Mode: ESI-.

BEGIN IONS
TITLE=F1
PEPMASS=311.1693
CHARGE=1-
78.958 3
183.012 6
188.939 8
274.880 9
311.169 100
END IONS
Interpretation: The ion is C17H27O3S-. This scan alone may not settle the call. RT = 14.0 min Energy setting: 35.

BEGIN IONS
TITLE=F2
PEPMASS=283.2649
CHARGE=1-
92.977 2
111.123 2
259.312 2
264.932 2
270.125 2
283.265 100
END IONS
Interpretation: The ion is C18H35O2-. RT = 13.5 min Energy setting: 35.

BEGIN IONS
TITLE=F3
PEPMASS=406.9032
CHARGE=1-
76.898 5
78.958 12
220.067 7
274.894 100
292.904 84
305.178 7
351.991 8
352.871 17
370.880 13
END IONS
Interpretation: Reads as inorganic or metal-containing ion. Confidence 0.80. RT = 14.0 min Energy setting: 35.

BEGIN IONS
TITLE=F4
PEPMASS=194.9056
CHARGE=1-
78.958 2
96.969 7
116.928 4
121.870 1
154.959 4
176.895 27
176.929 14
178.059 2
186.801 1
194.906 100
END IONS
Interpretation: Reads as inorganic or metal-containing ion. Confidence 0.80. RT = 13.4 min Energy setting: 35.

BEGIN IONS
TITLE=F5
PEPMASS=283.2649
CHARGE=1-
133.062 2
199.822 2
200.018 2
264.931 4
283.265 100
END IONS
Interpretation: The ion is C18H35O2-. RT = 13.1 min Energy setting: 35.

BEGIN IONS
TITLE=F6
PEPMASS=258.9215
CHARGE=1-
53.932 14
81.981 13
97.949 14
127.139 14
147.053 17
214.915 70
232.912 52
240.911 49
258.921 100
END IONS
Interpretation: Reads as inorganic or metal-containing ion. Confidence 0.80. RT = 13.6 min Energy setting: 35.

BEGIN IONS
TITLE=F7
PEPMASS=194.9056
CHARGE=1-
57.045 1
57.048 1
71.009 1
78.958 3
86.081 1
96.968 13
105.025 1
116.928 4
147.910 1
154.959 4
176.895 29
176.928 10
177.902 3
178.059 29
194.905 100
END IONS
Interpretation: Reads as inorganic or metal-containing ion. This scan alone may not settle the call. Confidence 0.78. RT = 13.0 min Energy setting: 35.

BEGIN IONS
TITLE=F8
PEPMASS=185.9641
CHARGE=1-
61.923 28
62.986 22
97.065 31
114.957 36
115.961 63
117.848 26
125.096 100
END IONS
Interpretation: Reads as inorganic or metal-containing ion. This scan alone may not settle the call. Confidence 0.78. RT = 14.2 min Energy setting: 35.

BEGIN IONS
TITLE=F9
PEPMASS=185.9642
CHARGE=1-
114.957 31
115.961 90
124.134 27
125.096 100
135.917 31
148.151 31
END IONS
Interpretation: Reads as inorganic or metal-containing ion. This scan alone may not settle the call. Confidence 0.78. RT = 13.2 min Energy setting: 35.

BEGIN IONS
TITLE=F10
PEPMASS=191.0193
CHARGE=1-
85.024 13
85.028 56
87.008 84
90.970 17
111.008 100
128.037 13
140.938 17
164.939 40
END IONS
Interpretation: Ion formula probably C6H7O7-. This scan alone may not settle the call. RT = 12.8 min Energy setting: 35.

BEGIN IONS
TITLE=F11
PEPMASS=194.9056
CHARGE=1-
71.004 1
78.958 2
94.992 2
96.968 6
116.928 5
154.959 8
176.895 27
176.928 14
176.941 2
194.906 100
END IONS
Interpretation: Reads as inorganic or metal-containing ion. Confidence 0.80. RT = 13.8 min Energy setting: 35.

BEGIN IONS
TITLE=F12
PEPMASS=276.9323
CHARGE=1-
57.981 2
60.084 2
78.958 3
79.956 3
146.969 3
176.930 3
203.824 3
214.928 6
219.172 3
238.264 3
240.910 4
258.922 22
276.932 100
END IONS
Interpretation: Reads as inorganic or metal-containing ion. Confidence 0.80. RT = 13.2 min Energy setting: 35.

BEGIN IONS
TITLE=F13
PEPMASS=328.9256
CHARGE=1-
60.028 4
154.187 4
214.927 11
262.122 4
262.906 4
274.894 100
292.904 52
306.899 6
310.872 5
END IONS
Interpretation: Reads as inorganic or metal-containing ion. Confidence 0.80. RT = 13.4 min Energy setting: 35.

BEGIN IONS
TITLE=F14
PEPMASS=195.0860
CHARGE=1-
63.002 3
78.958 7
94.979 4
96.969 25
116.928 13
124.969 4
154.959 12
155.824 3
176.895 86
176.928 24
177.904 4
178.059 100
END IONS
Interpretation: Neutral losses: NH3 to 178.059. Ion formula probably C6H12N4NaO2-. Another ion of the same compound would help confirm this. The spectrum may be mixed. RT = 13.0 min Energy setting: 35.

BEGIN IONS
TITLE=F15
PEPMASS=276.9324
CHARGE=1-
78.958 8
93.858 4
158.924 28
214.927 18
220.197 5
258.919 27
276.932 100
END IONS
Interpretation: Reads as inorganic or metal-containing ion. Confidence 0.80. RT = 13.9 min Energy setting: 35.

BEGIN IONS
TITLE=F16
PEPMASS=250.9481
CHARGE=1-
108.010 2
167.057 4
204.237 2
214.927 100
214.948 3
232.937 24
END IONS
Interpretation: Reads as inorganic or metal-containing ion. Confidence 0.80. RT = 13.2 min Energy setting: 35.

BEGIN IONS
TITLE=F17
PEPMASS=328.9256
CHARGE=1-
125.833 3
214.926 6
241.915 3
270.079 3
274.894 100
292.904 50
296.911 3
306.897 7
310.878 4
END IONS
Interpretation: Reads as inorganic or metal-containing ion. Confidence 0.80. RT = 13.8 min Energy setting: 35.

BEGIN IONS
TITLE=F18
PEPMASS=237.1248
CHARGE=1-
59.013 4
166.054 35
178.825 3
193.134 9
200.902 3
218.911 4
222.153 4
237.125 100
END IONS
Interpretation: Neutral losses: CO2 to 193.134. Ion formula probably C12H17N2O3-. This scan alone may not settle the call. RT = 13.5 min Energy setting: 35.

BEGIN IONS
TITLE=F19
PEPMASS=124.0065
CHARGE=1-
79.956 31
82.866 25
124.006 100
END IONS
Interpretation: Reads as inorganic or metal-containing ion. This scan alone may not settle the call. Confidence 0.78. The spectrum may be mixed. RT = 12.9 min Energy setting: 35.

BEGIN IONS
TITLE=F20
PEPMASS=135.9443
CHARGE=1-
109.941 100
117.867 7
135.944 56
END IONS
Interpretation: Reads as inorganic or metal-containing ion. This scan alone may not settle the call. Confidence 0.78. RT = 13.6 min Energy setting: 35.

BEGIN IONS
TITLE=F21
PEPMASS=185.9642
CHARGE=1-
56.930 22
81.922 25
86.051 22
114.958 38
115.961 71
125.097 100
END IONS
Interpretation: Reads as inorganic or metal-containing ion. This scan alone may not settle the call. Confidence 0.78. RT = 13.8 min Energy setting: 35.

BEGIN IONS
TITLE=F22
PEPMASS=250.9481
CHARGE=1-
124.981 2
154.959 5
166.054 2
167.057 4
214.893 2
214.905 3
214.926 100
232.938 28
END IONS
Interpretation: Reads as inorganic or metal-containing ion. Confidence 0.80. RT = 13.7 min Energy setting: 35.

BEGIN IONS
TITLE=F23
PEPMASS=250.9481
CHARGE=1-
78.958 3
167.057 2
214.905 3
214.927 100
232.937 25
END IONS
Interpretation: Reads as inorganic or metal-containing ion. Confidence 0.80. RT = 14.1 min Energy setting: 35.

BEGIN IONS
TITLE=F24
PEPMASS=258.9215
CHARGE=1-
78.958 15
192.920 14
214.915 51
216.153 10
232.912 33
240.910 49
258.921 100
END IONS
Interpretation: Reads as inorganic or metal-containing ion. Confidence 0.80. RT = 13.2 min Energy setting: 35.

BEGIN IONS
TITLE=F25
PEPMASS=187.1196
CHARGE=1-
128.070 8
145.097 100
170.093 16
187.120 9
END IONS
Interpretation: Neutral losses: NH3 to 170.093. [M-H]- of C7H16N4O2; best candidate, uncertain: Homoarginine, N=C(N)NCCCCC(N)C(=O)O. RT = 12.8 min Energy setting: 35.

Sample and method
Organism or sample type: Mus musculus
Instrument: Thermo Q Exactive Orbitrap
This injection: time: embryonic day 10; material: fetal heart; genotype: Akita diabetic dam; health: diabetic pregnancy (hyperglycemic); treatment: 13C-glucose infusion of dam for 3 hours; chromatography: HILIC; SeQuant ZIC-HILIC (150 x 2.1mm,5um)
Data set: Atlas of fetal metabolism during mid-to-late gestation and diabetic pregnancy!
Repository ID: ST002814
